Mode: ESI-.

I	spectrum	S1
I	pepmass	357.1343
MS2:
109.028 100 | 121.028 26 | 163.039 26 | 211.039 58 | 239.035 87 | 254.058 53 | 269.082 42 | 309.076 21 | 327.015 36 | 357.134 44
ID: Composition C20H21O6-; not identified further. CE 27.5.
Peaks:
  m/z 357.134 C20H21O6- (precursor)
  m/z 309.076 C18H13O5- loss of C2H8O
  m/z 269.082 C16H13O4- loss of C4H8O2
  m/z 254.058 C15H10O4-•
  m/z 211.039 C13H7O3-

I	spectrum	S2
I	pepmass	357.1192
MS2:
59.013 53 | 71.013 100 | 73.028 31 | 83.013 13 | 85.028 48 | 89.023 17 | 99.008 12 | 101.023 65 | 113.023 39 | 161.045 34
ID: Ion C16H21O9-, likely [M-H]- of C16H22O9; structure open. CE 27.5.

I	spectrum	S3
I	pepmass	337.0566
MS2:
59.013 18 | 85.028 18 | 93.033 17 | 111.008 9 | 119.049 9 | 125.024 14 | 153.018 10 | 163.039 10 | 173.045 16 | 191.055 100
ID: Composition C15H13O9-; not identified further. CE 27.5.

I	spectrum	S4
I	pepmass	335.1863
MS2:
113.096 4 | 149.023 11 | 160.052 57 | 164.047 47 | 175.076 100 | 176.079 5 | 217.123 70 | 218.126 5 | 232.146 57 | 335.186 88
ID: Ion formula probably C19H27O5-. CE 27.5.
Peaks:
  m/z 335.186 C19H27O5- (precursor)
  m/z 232.146 C15H20O2-•
  m/z 217.123 C14H17O2-
  m/z 175.076 C11H11O2-

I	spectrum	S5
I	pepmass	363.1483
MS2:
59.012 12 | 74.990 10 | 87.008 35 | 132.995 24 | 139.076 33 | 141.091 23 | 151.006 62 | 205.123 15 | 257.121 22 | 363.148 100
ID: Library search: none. Tentative formulas, best first: C17H23N4O3S-, score 0.28. CE 27.5.

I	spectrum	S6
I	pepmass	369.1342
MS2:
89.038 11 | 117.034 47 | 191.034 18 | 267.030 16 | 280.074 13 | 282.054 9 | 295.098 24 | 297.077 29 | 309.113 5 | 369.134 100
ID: Composition C21H21O6-; not identified further. CE 27.5.
Peaks:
  m/z 369.134 C21H21O6- (precursor)
  m/z 309.113 C19H17O4- loss of C2H4O2
  m/z 297.077 C17H13O5- loss of C4H8O
  m/z 295.098 C18H15O4- loss of C3H6O2
  m/z 282.054 C16H10O5-•
  m/z 280.074 C17H12O4-•
  m/z 191.034 C10H7O4-

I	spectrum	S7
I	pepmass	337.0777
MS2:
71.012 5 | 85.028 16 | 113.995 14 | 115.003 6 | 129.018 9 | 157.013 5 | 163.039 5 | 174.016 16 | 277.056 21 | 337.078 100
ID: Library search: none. No confident formula. Losses from the precursor: C2H4O2 to 277.056. CE 27.5.

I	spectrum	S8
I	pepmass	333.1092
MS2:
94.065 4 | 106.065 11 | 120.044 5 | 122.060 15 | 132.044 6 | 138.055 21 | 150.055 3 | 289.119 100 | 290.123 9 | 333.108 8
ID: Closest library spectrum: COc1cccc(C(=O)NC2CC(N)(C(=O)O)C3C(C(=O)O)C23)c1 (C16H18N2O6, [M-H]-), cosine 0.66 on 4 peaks; too weak to name it. No confident formula. Losses from the precursor: CO2 to 289.119. CE 27.5.

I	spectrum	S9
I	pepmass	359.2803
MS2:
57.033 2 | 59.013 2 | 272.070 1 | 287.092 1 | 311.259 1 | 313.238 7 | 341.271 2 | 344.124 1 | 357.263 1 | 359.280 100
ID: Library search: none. No confident formula. Losses from the precursor: H2O to 341.271, C2H6O to 313.238. CE 27.5.

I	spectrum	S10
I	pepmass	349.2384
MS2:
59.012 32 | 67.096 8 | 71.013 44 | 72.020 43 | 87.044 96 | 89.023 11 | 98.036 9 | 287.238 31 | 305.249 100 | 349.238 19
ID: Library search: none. No confident formula. Losses from the precursor: CO2 to 305.249. Fragments with one fitting formula: 98.036 C3H4N3O-. CE 27.5.

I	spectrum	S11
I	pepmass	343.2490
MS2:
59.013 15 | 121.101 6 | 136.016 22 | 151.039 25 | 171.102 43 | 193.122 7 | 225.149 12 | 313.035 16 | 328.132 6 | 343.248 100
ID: Composition C19H35O5-; not identified further. CE 27.5.

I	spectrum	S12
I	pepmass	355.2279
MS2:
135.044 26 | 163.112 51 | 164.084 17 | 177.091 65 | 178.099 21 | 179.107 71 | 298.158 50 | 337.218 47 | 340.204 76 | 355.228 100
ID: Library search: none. No confident formula. Losses from the precursor: H2O to 337.218. CE 27.5.

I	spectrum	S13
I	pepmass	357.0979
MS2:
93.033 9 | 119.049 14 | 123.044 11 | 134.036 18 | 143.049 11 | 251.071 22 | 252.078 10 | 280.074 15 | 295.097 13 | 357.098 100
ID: Ion formula probably C19H17O7-. This spectrum alone may not be enough to confirm it. CE 27.5.

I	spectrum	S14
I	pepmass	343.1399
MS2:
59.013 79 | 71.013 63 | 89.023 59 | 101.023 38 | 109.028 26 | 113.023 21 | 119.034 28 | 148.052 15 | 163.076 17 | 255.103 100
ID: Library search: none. No confident formula. CE 27.5.

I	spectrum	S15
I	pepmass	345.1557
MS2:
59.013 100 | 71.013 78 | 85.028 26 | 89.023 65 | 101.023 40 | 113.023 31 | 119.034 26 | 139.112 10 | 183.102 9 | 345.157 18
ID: Ion formula probably C16H25O8-. This spectrum alone may not be enough to confirm it. CE 27.5.

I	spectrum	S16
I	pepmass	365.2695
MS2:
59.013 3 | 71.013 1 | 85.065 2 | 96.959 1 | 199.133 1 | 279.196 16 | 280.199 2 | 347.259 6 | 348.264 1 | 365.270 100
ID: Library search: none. Tentative formulas, best first: C22H37O4-, score 0.94. Assuming C22H37O4-: fragment formulas: 347.259 C22H35O3-, 279.196 C17H27O3-. Losses from the precursor: H2O to 347.259. CE 27.5.

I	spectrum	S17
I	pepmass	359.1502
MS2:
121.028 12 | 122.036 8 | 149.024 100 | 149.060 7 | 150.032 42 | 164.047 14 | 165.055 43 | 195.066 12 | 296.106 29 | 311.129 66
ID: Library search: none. No confident formula. Fragments with one fitting formula: 150.032 C6H4N3O2-, 122.036 C5H4N3O-. CE 27.5.

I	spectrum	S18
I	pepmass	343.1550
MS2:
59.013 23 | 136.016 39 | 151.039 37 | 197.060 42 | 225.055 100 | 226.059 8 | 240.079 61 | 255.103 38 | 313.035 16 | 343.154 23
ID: Ion C20H23O5-, likely [M-H]- of C20H24O5; structure open. CE 27.5.
Peaks:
  m/z 343.154 C20H23O5- (precursor)
  m/z 255.103 C16H15O3- loss of C4H8O2
  m/z 240.079 C15H12O3-•
  m/z 225.055 C14H9O3-
  m/z 197.060 C13H9O2-
  m/z 151.039 C8H7O3-

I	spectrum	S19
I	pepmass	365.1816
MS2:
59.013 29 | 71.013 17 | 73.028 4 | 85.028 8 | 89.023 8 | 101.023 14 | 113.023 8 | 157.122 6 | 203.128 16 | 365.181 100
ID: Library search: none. No confident formula. Losses from the precursor: C6H10O5 to 203.128. CE 27.5.

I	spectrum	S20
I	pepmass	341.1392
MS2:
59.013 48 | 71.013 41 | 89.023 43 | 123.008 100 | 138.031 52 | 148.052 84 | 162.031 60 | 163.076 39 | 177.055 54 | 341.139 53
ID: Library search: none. No confident formula. Fragments with one fitting formula: 138.031 C5H4N3O2-. CE 27.5.

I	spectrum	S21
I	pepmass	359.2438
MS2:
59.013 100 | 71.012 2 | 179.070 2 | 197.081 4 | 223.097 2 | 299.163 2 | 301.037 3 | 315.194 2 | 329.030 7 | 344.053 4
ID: Ion formula probably C19H35O6-. CE 27.5.

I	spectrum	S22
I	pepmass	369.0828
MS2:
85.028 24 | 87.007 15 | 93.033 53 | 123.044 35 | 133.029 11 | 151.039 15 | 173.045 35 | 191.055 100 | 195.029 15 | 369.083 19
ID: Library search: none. No confident formula. CE 27.5.

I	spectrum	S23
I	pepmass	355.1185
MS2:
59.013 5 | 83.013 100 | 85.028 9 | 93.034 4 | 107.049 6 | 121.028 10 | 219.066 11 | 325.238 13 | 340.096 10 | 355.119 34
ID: Ion C20H19O6-, likely [M-H]- of C20H20O6; structure open. CE 27.5.

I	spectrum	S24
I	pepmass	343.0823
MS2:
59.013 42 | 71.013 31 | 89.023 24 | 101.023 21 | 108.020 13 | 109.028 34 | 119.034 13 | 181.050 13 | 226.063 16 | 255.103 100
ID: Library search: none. No confident formula. Fragments with one fitting formula: 108.020 C4H2N3O-. CE 27.5.

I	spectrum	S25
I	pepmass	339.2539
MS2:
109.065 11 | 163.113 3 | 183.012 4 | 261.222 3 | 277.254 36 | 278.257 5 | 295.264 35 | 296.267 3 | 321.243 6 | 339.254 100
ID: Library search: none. No confident formula. Losses from the precursor: H2O to 321.243, CO2 to 295.264. Fragments with one fitting formula: 163.113 C11H15O-. CE 27.5.

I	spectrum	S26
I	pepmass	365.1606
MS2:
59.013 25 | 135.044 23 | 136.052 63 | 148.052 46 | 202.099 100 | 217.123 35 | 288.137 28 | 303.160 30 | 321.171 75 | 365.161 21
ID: Ion formula probably C19H25O7-. CE 27.5.
Chance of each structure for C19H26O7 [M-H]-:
  14% Paecilomycin F, COc1cc(O)c2c(c1)C=CCC(O)C(O)C(O)CCCC(C)OC2=O
  86% something else
Peaks:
  m/z 365.161 C19H25O7- (precursor)
  m/z 321.171 C18H25O5- loss of CO2
  m/z 303.160 C18H23O4- loss of CH2O3
  m/z 288.137 C17H20O4-•
  m/z 217.123 C14H17O2-
  m/z 202.099 C13H14O2-•

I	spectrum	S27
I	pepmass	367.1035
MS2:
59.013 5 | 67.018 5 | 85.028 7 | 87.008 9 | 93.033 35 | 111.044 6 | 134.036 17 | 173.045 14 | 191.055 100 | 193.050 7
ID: Ion formula probably C17H19O9-. This spectrum alone may not be enough to confirm it. CE 27.5.
Chance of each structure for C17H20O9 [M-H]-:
  20% 3-O-Feruloylquinic acid, COc1cc(C=CC(=O)OC2CC(O)(C(=O)O)CC(O)C2O)ccc1O
  13% 4-Feruloylquinic acid, COc1cc(C=CC(=O)OC2C(O)CC(O)(C(=O)O)CC2O)ccc1O
  7% COc1ccc(C=CC(=O)OC2C(O)CC(O)(C(=O)O)CC2O)cc1O
  5% COc1ccc(C=CC(=O)OC2CC(O)(C(=O)O)CC(O)C2O)cc1O
  4% Methyl chlorogenate, COC(=O)C1(O)CC(O)C(O)C(OC(=O)C=Cc2ccc(O)c(O)c2)C1
  51% something else
Peaks:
  m/z 193.050 C10H9O4-
  m/z 191.055 C7H11O6-
  m/z 173.045 C7H9O5-

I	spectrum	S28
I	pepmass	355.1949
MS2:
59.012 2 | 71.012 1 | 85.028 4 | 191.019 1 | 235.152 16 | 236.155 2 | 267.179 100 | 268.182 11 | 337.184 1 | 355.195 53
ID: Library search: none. Tentative formulas, best first: C19H31O4S-, score 0.45. CE 27.5.

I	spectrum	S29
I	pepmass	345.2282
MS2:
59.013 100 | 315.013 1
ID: Ion C18H33O6-, likely [M-H]- of C18H34O6; structure open. CE 27.5.

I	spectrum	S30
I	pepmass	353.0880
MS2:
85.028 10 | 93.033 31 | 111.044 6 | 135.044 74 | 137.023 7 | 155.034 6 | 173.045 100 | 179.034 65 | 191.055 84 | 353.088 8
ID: Ion formula probably C16H17O9-. This spectrum alone may not be enough to confirm it. CE 27.5.
Peaks:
  m/z 353.088 C16H17O9- (precursor)
  m/z 191.055 C7H11O6-
  m/z 179.034 C9H7O4-
  m/z 173.045 C7H9O5-
  m/z 155.034 C7H7O4-
  m/z 135.044 C8H7O2-

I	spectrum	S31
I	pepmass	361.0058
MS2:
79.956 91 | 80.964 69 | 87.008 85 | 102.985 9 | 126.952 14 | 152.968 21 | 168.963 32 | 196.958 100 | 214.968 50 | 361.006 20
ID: Likely inorganic or metal-containing ion. CE 27.5.

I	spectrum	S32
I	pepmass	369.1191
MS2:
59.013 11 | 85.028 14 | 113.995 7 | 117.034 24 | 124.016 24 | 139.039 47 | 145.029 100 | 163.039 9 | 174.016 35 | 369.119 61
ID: Ion C17H21O9-, likely [M-H]- of C17H22O9; structure open. CE 27.5.

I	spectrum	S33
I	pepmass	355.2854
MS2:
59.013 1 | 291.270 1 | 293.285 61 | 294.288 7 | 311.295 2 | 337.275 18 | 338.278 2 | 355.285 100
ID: [M-H]- of C21H40O4; a weak lead is Japanic acid, O=C(O)CCCCCCCCCCCCCCCCCCCC(=O)O or something close to it. CE 27.5.
Chance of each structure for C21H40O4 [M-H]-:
  39% Japanic acid, O=C(O)CCCCCCCCCCCCCCCCCCCC(=O)O
  61% something else
Peaks:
  m/z 355.285 C21H39O4- (precursor)
  m/z 337.275 C21H37O3- loss of H2O
  m/z 293.285 C20H37O- loss of CH2O3

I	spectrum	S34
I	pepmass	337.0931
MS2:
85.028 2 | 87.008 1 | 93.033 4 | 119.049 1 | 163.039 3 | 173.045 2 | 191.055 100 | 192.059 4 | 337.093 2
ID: [M-H]- of C16H18O8; probably O=C(C=Cc1ccc(O)cc1)OC1CC(O)(C(=O)O)CC(O)C1O or a near isomer. Class: Organooxygen compounds. CE 27.5.
Chance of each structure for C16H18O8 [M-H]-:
  28% O=C(C=Cc1ccc(O)cc1)OC1CC(O)(C(=O)O)CC(O)C1O
  13% O=C(C=Cc1ccc(O)cc1)OC1(C(=O)O)CC(O)C(O)C(O)C1
  3% 4-P-Coumaroylquinic acid, O=C(C=Cc1ccc(O)cc1)OC1C(O)CC(O)(C(=O)O)CC1O
  3% O=C(C=Cc1ccc(O)cc1)OC(=O)C1(O)CC(O)C(O)C(O)C1
  53% something else
Peaks:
  m/z 337.093 C16H17O8- (precursor)
  m/z 191.055 C7H11O6-

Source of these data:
Source given for the study: Cinnamomum camphora
Instrument: Q Exactive
Study: Reference metabolome of Cinnamomum camphora, several tissues, redundant spectra removed
